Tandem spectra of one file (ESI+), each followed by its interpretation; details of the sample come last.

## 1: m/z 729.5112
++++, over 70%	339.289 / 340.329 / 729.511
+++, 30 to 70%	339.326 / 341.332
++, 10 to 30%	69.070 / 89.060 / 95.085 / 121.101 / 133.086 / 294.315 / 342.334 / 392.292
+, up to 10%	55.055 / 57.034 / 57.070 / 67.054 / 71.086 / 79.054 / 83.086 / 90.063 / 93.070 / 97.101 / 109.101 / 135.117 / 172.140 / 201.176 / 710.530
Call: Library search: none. No formula scored well. Small ions: 121.101 C9H13+, 109.101 C8H13+, 97.101 C7H13+, 95.085 C7H11+, 89.060 C4H9O2+, 83.086 C6H11+, 69.070 C5H9+, 57.070 C4H9+, 55.055 C4H7+. tR 9.3 min.

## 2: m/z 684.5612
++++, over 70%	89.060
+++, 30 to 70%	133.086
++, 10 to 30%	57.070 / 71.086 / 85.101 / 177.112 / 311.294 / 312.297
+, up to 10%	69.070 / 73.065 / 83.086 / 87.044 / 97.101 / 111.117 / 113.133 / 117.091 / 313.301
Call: [M+NH4]+ of C36H74O10; a weak lead is CCCCCCCCCCCCCCCCCCOCCOCCOCCOCCOCCOCCOCCOCCOCCO or something close to it. Class: Organooxygen compounds. tR 9.1 min.
Fragment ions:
57.070 C4H9+
71.086 C5H11+
73.065 C4H9O+
85.101 C6H13+
87.044 C4H7O2+
97.101 C7H13+
117.091 C6H13O2+
311.294 C20H39O2+
Ranked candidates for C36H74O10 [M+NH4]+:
CCCCCCCCCCCCCCCCCCOCCOCCOCCOCCOCCOCCOCCOCCOCCO, p=53%
other, p=47%

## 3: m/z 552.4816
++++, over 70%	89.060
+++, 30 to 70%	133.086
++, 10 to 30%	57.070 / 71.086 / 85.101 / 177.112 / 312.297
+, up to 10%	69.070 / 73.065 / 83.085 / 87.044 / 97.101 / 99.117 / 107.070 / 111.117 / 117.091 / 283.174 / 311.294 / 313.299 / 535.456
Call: [M+NH4]+ of C30H62O7; a weak lead is CCCCCCCCCCCCCCCCCCOCCOCCOCCOCCOCCOCCO or something close to it. Class: Organooxygen compounds. tR 9.2 min.
Fragment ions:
57.070 C4H9+
71.086 C5H11+
73.065 C4H9O+
85.101 C6H13+
97.101 C7H13+
111.117 C8H15+
283.174 C12H27O7+
Ranked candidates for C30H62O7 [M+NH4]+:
CCCCCCCCCCCCCCCCCCOCCOCCOCCOCCOCCOCCO, p=67%
other, p=33%

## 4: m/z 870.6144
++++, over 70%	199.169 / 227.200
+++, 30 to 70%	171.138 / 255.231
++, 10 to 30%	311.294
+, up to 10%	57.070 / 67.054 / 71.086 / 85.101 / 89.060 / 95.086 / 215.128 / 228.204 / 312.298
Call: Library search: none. No formula scored well. Small ions: 171.138 C10H19O2+, 95.086 C7H11+, 57.070 C4H9+. tR 9.1 min.

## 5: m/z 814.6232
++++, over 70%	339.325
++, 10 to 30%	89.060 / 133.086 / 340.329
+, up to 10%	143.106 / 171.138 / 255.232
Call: Likely formula C42H84O13 ([M+NH4]+, ion C42H88NO13+). tR 9.3 min.
Fragment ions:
89.060 C4H9O2+
339.325 C22H43O2+
Ranked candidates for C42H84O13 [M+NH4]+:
CCCCCCCCCCCCCCCCCCCC(=O)OCCOCCOCCOCCOCCOCCOCCOCCOCCOCCOCCO (in silico), p=19%
other, p=81%

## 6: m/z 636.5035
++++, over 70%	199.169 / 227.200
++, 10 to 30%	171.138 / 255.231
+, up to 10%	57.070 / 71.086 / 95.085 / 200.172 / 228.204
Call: [M+NH4]+ of C34H66O9; probably CCCCCCCCCCCC(=O)OCCOCCOCCOCCOCCOCCOC(=O)CCCCCCCCC or a near isomer. tR 9.3 min.
Fragment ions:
171.138 C10H19O2+
199.169 C12H23O2+
227.200 C14H27O2+
255.231 C16H31O2+
Ranked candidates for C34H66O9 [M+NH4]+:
CCCCCCCCCCCC(=O)OCCOCCOCCOCCOCCOCCOC(=O)CCCCCCCCC, p=73%
other, p=27%

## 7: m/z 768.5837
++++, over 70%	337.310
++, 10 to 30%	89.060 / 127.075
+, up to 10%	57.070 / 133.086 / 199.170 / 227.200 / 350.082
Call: Tentative composition C40H82NO12+. A better scan would help confirm this. tR 9.1 min.
Fragment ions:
57.070 C4H9+
89.060 C4H9O2+
127.075 C7H11O2+
199.170 C12H23O2+
227.200 C14H27O2+
337.310 C22H41O2+
Ranked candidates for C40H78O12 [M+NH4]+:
CCCCCCCCCCCC(=O)OCCOCCOCCOCCOCCOCCOCCOCCOCCOC(=O)CCCCCCCCC, p=20%
CCCCCCCCCCCCCC(=O)OCCOCCOCCOCCOCCOCCOCCOCCOCCOC(=O)CCCCCCC (in silico), p=4%
other, p=76%

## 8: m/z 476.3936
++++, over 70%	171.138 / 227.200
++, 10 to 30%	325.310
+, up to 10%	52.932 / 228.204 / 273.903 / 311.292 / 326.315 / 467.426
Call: [M+NH4]+ of C26H50O6; a weak lead is 2-[2-(2-octanoyloxyethoxy)ethoxy]ethyl dodecanoate, CCCCCCCCCCCC(=O)OCCOCCOCCOC(=O)CCCCCCC or something close to it. Class: Fatty Acyls. tR 9.1 min.
Fragment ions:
171.138 C10H19O2+
227.200 C14H27O2+
325.310 C21H41O2+
Ranked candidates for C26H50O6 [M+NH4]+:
2-[2-(2-octanoyloxyethoxy)ethoxy]ethyl dodecanoate, CCCCCCCCCCCC(=O)OCCOCCOCCOC(=O)CCCCCCC, p=54%
2-[2-[2-(2-ethylhexanoyloxy)ethoxy]ethoxy]ethyl dodecanoate, CCCCCCCCCCCC(=O)OCCOCCOCCOC(=O)C(CC)CCCC, p=7%
other, p=39%

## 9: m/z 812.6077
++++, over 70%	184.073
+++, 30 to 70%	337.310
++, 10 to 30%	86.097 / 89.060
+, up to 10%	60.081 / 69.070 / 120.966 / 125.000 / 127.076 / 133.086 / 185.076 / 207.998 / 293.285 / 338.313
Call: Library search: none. No formula scored well. Small ions: 89.060 C4H9O2+, 86.097 C5H12N+. tR 9.0 min.

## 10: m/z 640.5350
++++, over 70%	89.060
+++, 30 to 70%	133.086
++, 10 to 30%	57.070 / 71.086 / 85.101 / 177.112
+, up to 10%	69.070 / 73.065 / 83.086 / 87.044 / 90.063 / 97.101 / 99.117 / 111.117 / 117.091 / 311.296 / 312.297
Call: [M+NH4]+ of C34H70O9; a weak lead is CCCCCCCCCCCCCCCCCCOCCOCCOCCOCCOCCOCCOCCOCCO or something close to it. Class: Organooxygen compounds. tR 9.1 min.
Fragment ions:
57.070 C4H9+
71.086 C5H11+
73.065 C4H9O+
83.086 C6H11+
85.101 C6H13+
87.044 C4H7O2+
97.101 C7H13+
111.117 C8H15+
Ranked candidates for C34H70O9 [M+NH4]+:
CCCCCCCCCCCCCCCCCCOCCOCCOCCOCCOCCOCCOCCOCCO, p=62%
other, p=38%

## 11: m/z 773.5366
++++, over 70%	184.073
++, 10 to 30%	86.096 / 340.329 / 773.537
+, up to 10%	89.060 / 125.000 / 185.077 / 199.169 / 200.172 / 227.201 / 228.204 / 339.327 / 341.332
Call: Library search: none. No formula scored well. Small ions: 89.060 C4H9O2+, 86.096 C5H12N+. tR 9.2 min.

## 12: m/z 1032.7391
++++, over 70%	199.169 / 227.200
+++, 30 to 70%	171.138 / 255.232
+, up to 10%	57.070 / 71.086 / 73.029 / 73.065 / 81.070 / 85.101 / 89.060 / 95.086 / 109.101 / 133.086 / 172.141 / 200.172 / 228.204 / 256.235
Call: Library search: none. No formula scored well. Small ions: 171.138 C10H19O2+, 89.060 C4H9O2+, 57.070 C4H9+. tR 9.0 min.

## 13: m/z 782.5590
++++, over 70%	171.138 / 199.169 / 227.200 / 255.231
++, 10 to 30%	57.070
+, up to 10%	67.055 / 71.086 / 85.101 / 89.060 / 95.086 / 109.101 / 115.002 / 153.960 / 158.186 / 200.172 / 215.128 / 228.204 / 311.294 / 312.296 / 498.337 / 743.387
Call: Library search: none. No formula scored well. Small ions: 171.138 C10H19O2+, 71.086 C5H11+, 57.070 C4H9+. tR 9.2 min.

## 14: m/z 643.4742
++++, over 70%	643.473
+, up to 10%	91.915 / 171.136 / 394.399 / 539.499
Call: Tentative composition C34H68NaO9+. This ion alone may not settle the call. tR 9.3 min.

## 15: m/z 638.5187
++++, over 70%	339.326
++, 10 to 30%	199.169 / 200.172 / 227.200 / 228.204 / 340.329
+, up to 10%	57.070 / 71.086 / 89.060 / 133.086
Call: Likely formula C34H68O9 ([M+NH4]+, ion C34H72NO9+). tR 9.3 min.
Fragment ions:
199.169 C12H23O2+
227.200 C14H27O2+
339.326 C22H43O2+
Ranked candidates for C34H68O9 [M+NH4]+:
CCCCCCCCCCCCCCCCCCCC(=O)OCCOCCOCCOCCOCCOCCOCCO (in silico), p=19%
other, p=81%

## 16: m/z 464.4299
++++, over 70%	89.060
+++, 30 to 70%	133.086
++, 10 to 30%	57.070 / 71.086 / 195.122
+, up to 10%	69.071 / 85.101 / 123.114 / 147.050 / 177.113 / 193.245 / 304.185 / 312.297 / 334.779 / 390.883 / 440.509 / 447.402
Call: [M+NH4]+ of C26H54O5; a weak lead is 2-[2-[2-(2-octadecoxyethoxy)ethoxy]ethoxy]ethanol, CCCCCCCCCCCCCCCCCCOCCOCCOCCOCCO or something close to it. Class: Organooxygen compounds. tR 9.3 min.
Fragment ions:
57.070 C4H9+
71.086 C5H11+
85.101 C6H13+
195.122 C8H19O5+
Ranked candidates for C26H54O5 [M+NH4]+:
2-[2-[2-(2-octadecoxyethoxy)ethoxy]ethoxy]ethanol, CCCCCCCCCCCCCCCCCCOCCOCCOCCOCCO, p=66%
other, p=34%

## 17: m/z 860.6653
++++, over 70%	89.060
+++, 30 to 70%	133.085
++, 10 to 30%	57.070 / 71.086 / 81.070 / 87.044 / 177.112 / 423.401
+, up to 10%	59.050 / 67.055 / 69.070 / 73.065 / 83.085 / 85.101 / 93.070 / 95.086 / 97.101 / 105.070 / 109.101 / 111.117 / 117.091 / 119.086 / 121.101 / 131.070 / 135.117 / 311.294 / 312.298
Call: Tentative composition C44H94NO14+. tR 9.0 min.
Fragment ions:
57.070 C4H9+
67.055 C5H7+
69.070 C5H9+
71.086 C5H11+
73.065 C4H9O+
81.070 C6H9+
83.085 C6H11+
85.101 C6H13+
87.044 C4H7O2+
89.060 C4H9O2+
93.070 C7H9+
95.086 C7H11+
97.101 C7H13+
105.070 C8H9+
109.101 C8H13+
111.117 C8H15+
117.091 C6H13O2+
119.086 C9H11+
121.101 C9H13+
131.070 C6H11O3+
135.117 C10H15+
177.112 C8H17O4+
311.294 C20H39O2+
Ranked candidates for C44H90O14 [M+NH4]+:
CCCCCCCCCCCCCCCCCCOCCOCCOCCOCCOCCOCCOCCOCCOCCOCCOCCOCCOCCO, p=29%
other, p=71%

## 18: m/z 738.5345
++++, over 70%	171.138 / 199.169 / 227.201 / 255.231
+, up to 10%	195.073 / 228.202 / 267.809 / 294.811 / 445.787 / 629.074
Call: Tentative composition C38H76NO12+. tR 9.2 min.
Fragment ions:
171.138 C10H19O2+
199.169 C12H23O2+
227.201 C14H27O2+
255.231 C16H31O2+

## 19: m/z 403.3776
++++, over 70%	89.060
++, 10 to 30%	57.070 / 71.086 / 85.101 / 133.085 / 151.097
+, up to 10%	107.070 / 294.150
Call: [M+H]+ of C24H50O4; probably 2-[2-(2-octadecoxyethoxy)ethoxy]ethanol, CCCCCCCCCCCCCCCCCCOCCOCCOCCO or a near isomer. Class: Organooxygen compounds. tR 9.3 min.
Fragment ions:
57.070 C4H9+
71.086 C5H11+
85.101 C6H13+
151.097 C6H15O4+
Ranked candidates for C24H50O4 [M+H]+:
2-[2-(2-octadecoxyethoxy)ethoxy]ethanol, CCCCCCCCCCCCCCCCCCOCCOCCOCCO, p=72%
other, p=28%

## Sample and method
Source: Homo sapiens
Acquired on: Q Exactive
Preparation in this study: Stool extracted with ethanol-water (9:1); reverse-phase C18 LC-MS/MS on a Q Exactive, positive electrospray mode, 5 uL injection.
This injection: time: visit 1; treatment: baseline (normal sleep); method: C18 reverse phase, positive mode, Q Exactive; extract: ethanol-water (9:1); material: stool
Project: ONR Primary - Stool
